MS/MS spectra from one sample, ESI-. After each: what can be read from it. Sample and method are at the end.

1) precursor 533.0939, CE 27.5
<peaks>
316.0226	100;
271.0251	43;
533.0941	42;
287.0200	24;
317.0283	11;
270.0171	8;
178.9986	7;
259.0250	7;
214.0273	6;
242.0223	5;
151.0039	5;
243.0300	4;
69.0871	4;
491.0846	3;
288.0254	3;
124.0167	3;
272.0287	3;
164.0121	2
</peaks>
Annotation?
[M-H]- of C24H22O14; a weak lead is CC(=O)OCC1OC(Oc2c(-c3cc(O)c(O)c(O)c3)oc3cc(O)cc(O)c3c2=O)C(O)C1OC(C)=O or something close to it. Likely class: Flavonoids. (p = 0.52).
Annotated peaks: m/z 259.0250 C13H7O6- | m/z 316.0226 C15H8O8-• | m/z 533.0941 precursor

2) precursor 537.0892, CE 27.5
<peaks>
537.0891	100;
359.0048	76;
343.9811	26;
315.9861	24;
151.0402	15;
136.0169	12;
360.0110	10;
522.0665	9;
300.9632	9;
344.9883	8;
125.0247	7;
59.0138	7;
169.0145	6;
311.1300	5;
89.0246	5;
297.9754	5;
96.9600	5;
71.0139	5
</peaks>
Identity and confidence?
Ion C23H21O15-, likely [M-H]- of C23H22O15; structure open. (p = 0.79).
Annotated peaks: m/z 59.0138 C2H3O2- | m/z 71.0139 C3H3O2- | m/z 89.0246 C3H5O3- | m/z 125.0247 C6H5O3- | m/z 136.0169 C7H4O3-• | m/z 151.0402 C8H7O3- | m/z 169.0145 C7H5O5- | m/z 522.0665 C22H18O15-• | m/z 537.0891 precursor

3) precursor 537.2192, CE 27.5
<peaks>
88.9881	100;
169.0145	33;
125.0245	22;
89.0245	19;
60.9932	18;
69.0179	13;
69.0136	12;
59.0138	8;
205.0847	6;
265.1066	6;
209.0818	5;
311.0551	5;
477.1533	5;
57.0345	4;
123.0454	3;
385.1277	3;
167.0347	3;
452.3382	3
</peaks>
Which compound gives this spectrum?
Tentative composition C23H37O14-. (p = 0.81).
Annotated peaks: m/z 59.0138 C2H3O2- | m/z 60.9932 CHO3- | m/z 88.9881 C2HO4- | m/z 89.0245 C3H5O3- | m/z 125.0245 C6H5O3- | m/z 169.0145 C7H5O5- | m/z 209.0818 C11H13O4-

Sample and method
Source given for the study: Persicaria chinensis
Instrument: Q Exactive
Study: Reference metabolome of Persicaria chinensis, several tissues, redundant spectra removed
